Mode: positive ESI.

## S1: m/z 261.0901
m/z 70.065[8][C4H8N+] 84.045[82][C4H6NO+] 85.029[15][C4H5O2+] 86.060[41][C4H8NO+] 104.053[42][C4H10NS+] 120.081[100][C8H10N+] 130.050[13][C5H8NO3+] 133.032[34][C5H9O2S+] 150.058[68][C5H12NO2S+] 167.082[87][C8H11N2O2+] 187.123[12] 213.087[51][C9H13N2O4+] 215.118[19] 233.128[8]
Call: [M+H]+ of C10H16N2O4S; probably PyroGlu-Met, CSCCC(NC(=O)C1CCC(=O)N1)C(=O)O or a near isomer. It comes off at 503 s.
Possible structures for C10H16N2O4S [M+H]+ (probability): PyroGlu-Met, CSCCC(NC(=O)C1CCC(=O)N1)C(=O)O (0.74); something else (0.26)

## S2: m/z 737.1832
m/z 70.066[10][C4H8N+] 86.060[3][C4H8NO+] 86.096[3][C5H12N+] 106.065[11][C7H8N+] 160.043[6][C6H10NO2S+] 284.116[17] 388.076[3] 414.054[10] 543.114[13] 578.150[13] 588.140[3][C29H31KN3O4S2+] 659.204[36][C31H36KN6O6S+] 693.191[12][C31H38KN6O6S2+] 737.183[100][C32H38KN6O8S2+ precursor]
Call: Best ion formula, uncertain: C32H38KN6O8S2+. This ion alone may not settle the call. It comes off at 528 s.

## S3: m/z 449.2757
m/z 72.081[100][C4H10N+] 120.081[34][C8H10N+] 129.102[4][C6H13N2O+] 146.118[37][C7H16NO2+] 160.043[2] 177.102[9][C10H13N2O+] 205.097[27][C11H13N2O2+] 243.088[7][C12H11N4O2+] 244.095[13][C12H12N4O2+•] 245.186[17][C12H25N2O3+] 259.144[6][C15H19N2O2+] 304.165[13][C16H22N3O3+] 378.153[5] 379.162[7]
Call: Best ion formula, uncertain: C23H37N4O5+. This ion alone may not settle the call. It comes off at 521 s.

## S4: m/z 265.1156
m/z 145.065[2][C10H9O+] 152.032[19][C5H7NNaO3+] 166.047[2][C6H9NNaO3+] 173.060[2][C11H9O2+] 177.055[13][C10H9O3+] 181.049[42][C9H9O4+] 191.070[3][C11H11O3+] 201.054[4] 205.050[11] 219.066[8] 223.060[2] 247.060[36] 248.165[1] 265.115[100][C11H18N2NaO4+ precursor]
Call: Best ion formula, uncertain: C11H18N2NaO4+. This ion alone may not settle the call. It comes off at 521 s.

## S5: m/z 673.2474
m/z 106.065[100][C7H8N+] 128.053[20][C6H10NS+] 147.092[10][C9H11N2+] 160.043[16][C6H10NO2S+] 174.058[40][C7H12NO2S+] 175.087[11][C10H11N2O+] 191.085[26] 201.066[21] 306.124[9] 307.110[12] 324.137[43] 333.090[9] 334.119[15] 514.212[17][C25H32N5O5S+]
Call: [M+H]+ of C31H40N6O7S2; a weak lead is CC1(C)SC(CNC(=O)C(NC(=O)C(NC(=O)C(N)c2ccccc2)C2NC(C(=O)O)C(C)(C)S2)c2ccccc2)NC1C(=O)O or something close to it. Likely class: Carboxylic acids and derivatives. It comes off at 505 s.
Possible structures for C31H40N6O7S2 [M+H]+ (probability): CC1(C)SC(CNC(=O)C(NC(=O)C(NC(=O)C(N)c2ccccc2)C2NC(C(=O)O)C(C)(C)S2)c2ccccc2)NC1C(=O)O (0.41); something else (0.59)

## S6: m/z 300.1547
m/z 76.040[7][C2H6NO2+] 84.045[39][C4H6NO+] 86.097[68][C5H12N+] 88.039[2] 99.055[2] 129.066[32][C5H9N2O2+] 139.050[3] 141.066[2] 169.061[3] 169.134[3] 197.129[100][C10H17N2O2+] 213.016[2] 225.124[13][C11H17N2O3+] 300.152[2]
Call: Likely formula C13H21N3O5 ([M+H]+, ion C13H22N3O5+). It comes off at 503 s.

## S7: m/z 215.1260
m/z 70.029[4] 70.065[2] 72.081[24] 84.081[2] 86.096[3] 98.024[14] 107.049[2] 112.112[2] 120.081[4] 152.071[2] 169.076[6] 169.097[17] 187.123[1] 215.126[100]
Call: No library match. Formula: undetermined. By mass alone: 169.097 C8H13N2O2+, 120.081 C8H10N+, 112.112 C7H14N+, 86.096 C5H12N+, 84.081 C5H10N+, 72.081 C4H10N+, 70.065 C4H8N+. It comes off at 498 s.

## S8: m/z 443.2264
m/z 70.065[2][C4H8N+] 72.081[2] 84.081[2] 86.097[3][C5H12N+] 106.065[2] 140.068[2] 142.063[2] 160.043[2] 245.090[34][C11H14N2NaO3+] 253.103[2] 298.152[5][C15H21N3NaO2+] 344.158[49][C16H23N3NaO4+] 352.172[2] 443.227[100][C21H32N4NaO5+ precursor]
Call: Best ion formula, uncertain: C21H32N4NaO5+. It comes off at 501 s.

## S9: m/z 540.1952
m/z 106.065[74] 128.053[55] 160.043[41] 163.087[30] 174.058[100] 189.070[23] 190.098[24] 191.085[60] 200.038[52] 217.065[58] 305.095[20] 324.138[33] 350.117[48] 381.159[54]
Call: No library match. Ranked ion formulas (unconfirmed): C31H30N3O4S+ (100% of fragment height). By mass alone: 106.065 C7H8N+. It comes off at 508 s.

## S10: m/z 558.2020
m/z 106.065[100][C7H8N+] 114.037[6][C5H8NS+] 118.065[10][C8H8N+] 146.060[8][C9H8NO+] 160.043[14][C6H10NO2S+] 163.087[7][C9H11N2O+] 164.071[22][C9H10NO2+] 173.071[8][C10H9N2O+] 191.081[5][C10H11N2O2+] 192.065[19][C10H10NO3+] 201.066[9] 209.092[40][C10H13N2O3+] 259.071[5] 333.090[13]
Call: Likely formula C26H31N5O7S ([M+H]+, ion C26H32N5O7S+). It comes off at 502 s.
Possible structures for C26H31N5O7S [M+H]+ (probability): CC1(C)SC(C(NC(=O)C(N)c2ccccc2)C(=O)NC(C(=O)NCC(=O)O)c2ccccc2)NC1C(=O)O (in silico) (0.20); something else (0.80)

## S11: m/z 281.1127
m/z 70.029[20][C3H4NO+] 74.024[11][C2H4NO2+] 88.040[2] 103.054[3] 106.065[2] 120.081[100][C8H10N+] 130.065[3] 131.049[3] 149.060[2] 166.086[28][C9H12NO2+] 189.102[3] 218.082[3] 235.108[30][C12H15N2O3+] 281.112[8][C13H17N2O5+ precursor]
Call: [M+H]+ of C13H16N2O5; best candidate, uncertain: beta-aspartyl-phenylalanine, NC(CC(=O)NC(Cc1ccccc1)C(=O)O)C(=O)O. It comes off at 495 s.
Possible structures for C13H16N2O5 [M+H]+ (probability): beta-aspartyl-phenylalanine, NC(CC(=O)NC(Cc1ccccc1)C(=O)O)C(=O)O (0.62); Asp-Phe, NC(CC(=O)O)C(=O)NC(Cc1ccccc1)C(=O)O (0.05); something else (0.33)

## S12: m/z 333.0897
m/z 75.027[34][C3H7S+] 87.026[87][C4H7S+] 91.054[57][C7H7+] 118.065[45][C8H8N+] 145.076[23][C9H9N2+] 146.060[58][C9H8NO+] 157.076[26][C10H9N2+] 173.071[90][C10H9N2O+] 185.071[31][C11H9N2O+] 201.066[72][C11H9N2O2+] 213.066[51][C12H9N2O2+] 259.071[70][C13H11N2O4+] 287.085[24][C15H15N2O2S+] 333.090[100][C16H17N2O4S+ precursor]
Call: Best ion formula, uncertain: C16H17N2O4S+. It comes off at 506 s.

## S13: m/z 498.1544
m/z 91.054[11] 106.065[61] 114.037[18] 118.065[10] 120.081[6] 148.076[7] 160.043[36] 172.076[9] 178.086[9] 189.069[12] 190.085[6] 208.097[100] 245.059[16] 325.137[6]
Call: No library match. Ranked ion formulas (unconfirmed): C21H28N3O9S+ (96% of fragment height). By mass alone: 120.081 C8H10N+, 118.065 C8H8N+, 106.065 C7H8N+, 91.054 C7H7+. It comes off at 511 s.

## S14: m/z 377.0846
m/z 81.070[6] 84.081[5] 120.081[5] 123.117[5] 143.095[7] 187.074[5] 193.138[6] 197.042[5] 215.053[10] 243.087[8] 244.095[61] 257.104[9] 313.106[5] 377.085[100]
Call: Ion formula C16H18NaO9+; adduct and structure open. This scan alone may not settle the call. It comes off at 519 s.

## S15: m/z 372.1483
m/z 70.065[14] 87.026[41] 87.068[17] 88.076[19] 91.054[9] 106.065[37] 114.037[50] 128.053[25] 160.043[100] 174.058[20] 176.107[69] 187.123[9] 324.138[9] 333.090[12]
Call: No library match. Formula: undetermined. By mass alone: 106.065 C7H8N+, 91.054 C7H7+, 88.076 C4H10NO+, 70.065 C4H8N+. It comes off at 533 s.

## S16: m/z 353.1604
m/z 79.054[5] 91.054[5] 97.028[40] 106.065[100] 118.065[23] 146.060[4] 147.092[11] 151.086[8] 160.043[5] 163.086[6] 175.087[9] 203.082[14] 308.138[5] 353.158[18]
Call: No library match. Ranked ion formulas (unconfirmed): C19H21N4O3+ (87% of fragment height). If right, neutral C19H20N4O3, [M+H]+. If C19H21N4O3+: main product ions: 203.082 C11H11N2O2+, 175.087 C10H11N2O+, 163.086 C9H11N2O+, 151.086 C8H11N2O+, 147.092 C9H11N2+, 146.060 C9H8NO+, 118.065 C8H8N+, 106.065 C7H8N+, 97.028 C5H5O2+, 91.054 C7H7+, 79.054 C6H7+. It comes off at 529 s.

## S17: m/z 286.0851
m/z 86.006[10][C3H4NS+] 98.060[13][C5H8NO+] 108.044[11][C6H6NO+] 116.017[12][C4H6NOS+] 125.071[13][C6H9N2O+] 140.053[24][C7H10NS+] 169.097[10][C8H13N2O2+] 183.059[87][C8H11N2OS+] 189.033[9][C6H9N2O3S+] 211.108[22][C10H15N2O3+] 223.054[9][C10H11N2O2S+] 243.080[13][C10H15N2O3S+] 269.059[79][C11H13N2O4S+] 286.085[100][C11H16N3O4S+ precursor]
Call: Best ion formula, uncertain: C11H16N3O4S+. It comes off at 512 s.

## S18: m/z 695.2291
m/z 197.069[11][C10H10N2NaO+] 228.111[5][C11H15N3NaO+] 268.142[100][C14H19N3NaO+] 294.121[13] 349.163[7] 372.099[4] 423.182[17] 458.216[26] 468.200[6] 499.243[4] 539.275[14] 573.261[9][C29H38N6NaO3S+] 617.252[75][C30H38N6NaO5S+] 695.229[52][C31H40N6NaO7S2+ precursor]
Call: Likely formula C31H40N6O7S2 ([M+Na]+, ion C31H40N6NaO7S2+). Likely class: Carboxylic acids and derivatives. It comes off at 506 s.
Possible structures for C31H40N6O7S2 [M+Na]+ (probability): CC1(C)SC(CNC(=O)C(NC(=O)C(NC(=O)C(N)c2ccccc2)C2NC(C(=O)O)C(C)(C)S2)c2ccccc2)NC1C(=O)O (0.48); CN(C(=O)C(NC(=O)C(NC(=O)C(N)c1ccccc1)C1NC(C(=O)O)C(C)(C)S1)c1ccccc1)C1NC(C(=O)O)C(C)(C)S1 (0.07); something else (0.45)

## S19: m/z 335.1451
m/z 84.081[88][C5H10N+] 101.042[29][C5H9S+] 161.046[36][C7H13S2+] 181.050[21] 189.040[100][C8H13OS2+] 215.070[20] 243.065[23] 245.080[15] 261.076[18] 272.113[39][C13H22NOS2+] 273.076[21] 288.063[22] 303.086[61] 335.147[77][C14H27N2O3S2+ precursor]
Call: [M+H]+ of C14H26N2O3S2; best candidate, uncertain: Lipoyllysine, NC(CCCCNC(=O)CCCCC1CCSS1)C(=O)O. Likely class: Dithiolanes. This scan alone may not settle the call. It comes off at 515 s.
Possible structures for C14H26N2O3S2 [M+H]+ (probability): Lipoyllysine, NC(CCCCNC(=O)CCCCC1CCSS1)C(=O)O (0.62); 6-amino-2-[5-(dithiolan-3-yl)pentanoylamino]hexanoic acid, NCCCCC(NC(=O)CCCCC1CCSS1)C(=O)O (0.03); something else (0.35)

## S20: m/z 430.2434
m/z 70.065[4] 81.070[15][C6H9+] 84.081[12][C5H10N+ tetrahydropyridinium (piperidine type)] 86.097[11][C5H12N+] 99.044[18][C5H7O2+] 102.091[12][C5H12NO+] 115.039[17][C5H7O3+] 123.117[25][C9H15+] 159.065[35][C7H11O4+] 160.043[3] 176.092[3] 216.123[100][C10H18NO4+] 242.139[5][C12H20NO4+] 430.244[36][C21H36NO8+ precursor]
Call: [M+H]+ of C21H35NO8, probably COC(=O)CCC(=O)OCCN1C(C)(C)CC(OC(=O)CCC(=O)OC)CC1(C)C. It comes off at 497 s.
Possible structures for C21H35NO8 [M+H]+ (probability): COC(=O)CCC(=O)OCCN1C(C)(C)CC(OC(=O)CCC(=O)OC)CC1(C)C (0.76); something else (0.24)

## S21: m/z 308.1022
m/z 106.065[4][C7H8N+] 114.037[2] 160.043[3] 202.108[1] 219.092[14][C15H11N2+] 221.108[1] 247.087[24][C16H11N2O+] 249.090[3] 252.114[2][C15H14N3O+] 262.097[14][C16H12N3O+] 264.113[11][C16H14N3O+] 280.108[2][C16H14N3O2+] 290.092[4][C17H12N3O2+] 308.102[100][C17H14N3O3+ precursor]
Call: Best ion formula, uncertain: C17H14N3O3+. This scan alone may not settle the call. It comes off at 499 s.

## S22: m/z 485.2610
m/z 70.065[5][C4H8N+] 84.045[33][C4H6NO+] 84.081[4] 86.097[56][C5H12N+] 106.065[6][C7H8N+] 123.117[3] 129.066[23][C5H9N2O2+] 132.102[31][C6H14NO2+] 160.043[4] 169.134[4] 197.129[98][C10H17N2O2+] 225.124[8][C11H17N2O3+] 243.134[100][C11H19N2O4+] 447.347[4]
Call: Best ion formula, uncertain: C22H37N4O8+. It comes off at 516 s.

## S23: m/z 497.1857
m/z 91.054[17][C7H7+] 106.065[73][C7H8N+] 118.065[23][C8H8N+] 128.053[32][C6H10NS+] 174.058[17][C7H12NO2S+] 190.097[28][C10H12N3O+] 194.097[18] 222.092[29] 230.092[19][C12H12N3O2+] 278.129[38][C17H16N3O+] 279.112[33] 306.123[33][C18H16N3O2+] 324.134[100][C18H18N3O3+] 348.135[17][C20H18N3O3+]
Call: Best ion formula, uncertain: C25H29N4O5S+. It comes off at 507 s.

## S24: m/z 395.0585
m/z 70.065[3] 84.081[3] 86.097[4] 106.065[7] 114.038[3] 123.117[4] 135.044[7][C8H7O2+] 145.028[7][C9H5O2+] 160.043[7] 163.039[39][C9H7O3+] 185.021[13][C9H6NaO3+] 202.108[4] 233.027[100][C6H10NaO8+] 395.059[34][C15H16NaO11+ precursor]
Call: [M+Na]+ of C15H16O11; best candidate, uncertain: 2-O-caffeoylglucaric acid, O=C(C=Cc1ccc(O)c(O)c1)OC(C(=O)O)C(O)C(O)C(O)C(=O)O. Likely class: Organooxygen compounds. It comes off at 515 s.
Possible structures for C15H16O11 [M+Na]+ (probability): 2-O-caffeoylglucaric acid, O=C(C=Cc1ccc(O)c(O)c1)OC(C(=O)O)C(O)C(O)C(O)C(=O)O (0.58); O=C(C=Cc1ccc(O)c(O)c1)OC(=O)C(O)C(O)C(O)C(O)C(=O)O (0.04); something else (0.38)

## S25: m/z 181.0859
m/z 79.054[9][C6H7+] 95.049[8][C6H7O+] 107.049[7][C7H7O+] 107.086[4][C8H11+] 117.034[3] 125.060[9][C7H9O2+] 135.044[14][C8H7O2+] 138.068[31][C8H10O2+•] 145.028[6] 153.055[21][C8H9O3+] 153.091[15][C9H13O2+] 163.039[23] 166.063[79][C9H10O3+•] 181.086[100][C10H13O3+ precursor]
Call: Likely formula C10H12O3 ([M+H]+, ion C10H13O3+). It comes off at 520 s.

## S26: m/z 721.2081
m/z 182.025[23][C6H9NNaO2S+] 196.037[8][C10H7NNaO2+] 197.069[11][C10H10N2NaO+] 239.043[4][C11H8N2NaO3+] 268.142[57][C14H19N3NaO+] 277.094[5] 318.121[5] 375.144[8] 398.078[7] 527.139[12] 562.173[14] 643.231[17][C31H36N6NaO6S+] 677.216[5][C31H38N6NaO6S2+] 721.209[100][C32H38N6NaO8S2+ precursor]
Call: [M+Na]+ of C32H38N6O8S2; probably CC1(C)SC(C(NC(=O)C(N)c2ccccc2)C(=O)NC(C(=O)NC2C(=O)N3C2SC(C)(C)C3C(=O)O)c2ccccc2)NC1C(=O)O or a near isomer. Likely class: Peptidomimetics. It comes off at 526 s.
Possible structures for C32H38N6O8S2 [M+Na]+ (probability): CC1(C)SC(C(NC(=O)C(N)c2ccccc2)C(=O)NC(C(=O)NC2C(=O)N3C2SC(C)(C)C3C(=O)O)c2ccccc2)NC1C(=O)O (0.76); something else (0.24)

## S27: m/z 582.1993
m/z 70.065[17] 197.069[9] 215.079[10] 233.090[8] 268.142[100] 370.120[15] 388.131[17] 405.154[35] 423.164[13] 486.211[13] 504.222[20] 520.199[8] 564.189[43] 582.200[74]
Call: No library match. Formula: undetermined. Losses from the precursor: H2O to 564.189. By mass alone: 70.065 C4H8N+. It comes off at 493 s.

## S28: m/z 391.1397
m/z 91.054[5][C7H7+] 106.065[25][C7H8N+] 118.065[38][C8H8N+] 120.081[4][C8H10N+] 145.076[64][C9H9N2+] 146.060[11][C9H8NO+] 149.023[4][C8H5O3+] 173.071[16][C10H9N2O+] 175.087[3] 201.066[100][C11H9N2O2+] 219.077[42][C11H11N2O3+] 258.088[5][C13H12N3O3+] 306.123[22][C18H16N3O2+] 334.119[26][C19H16N3O3+]
Call: Best ion formula, uncertain: C21H19N4O4+. It comes off at 527 s.

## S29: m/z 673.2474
m/z 106.065[100][C7H8N+] 128.053[18][C6H10NS+] 147.092[9][C9H11N2+] 160.043[16][C6H10NO2S+] 174.058[39][C7H12NO2S+] 175.087[10][C10H11N2O+] 191.085[26] 201.066[17] 306.124[8] 307.110[11] 324.137[44] 333.091[8] 334.119[14] 514.212[16][C25H32N5O5S+]
Call: [M+H]+ of C31H40N6O7S2; a weak lead is CC1(C)SC(CNC(=O)C(NC(=O)C(NC(=O)C(N)c2ccccc2)C2NC(C(=O)O)C(C)(C)S2)c2ccccc2)NC1C(=O)O or something close to it. Likely class: Carboxylic acids and derivatives. It comes off at 534 s.
Possible structures for C31H40N6O7S2 [M+H]+ (probability): CC1(C)SC(CNC(=O)C(NC(=O)C(NC(=O)C(N)c2ccccc2)C2NC(C(=O)O)C(C)(C)S2)c2ccccc2)NC1C(=O)O (0.41); something else (0.59)

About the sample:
Source: Ampelomyces
MS platform: Q Exactive
Run details: extract: methanol-water (1:1); material: fungal Filtrate; method: Scherzo column, positive ESI, Q Exactive
Project: Tomato Endophyte Positive Mode
MassIVE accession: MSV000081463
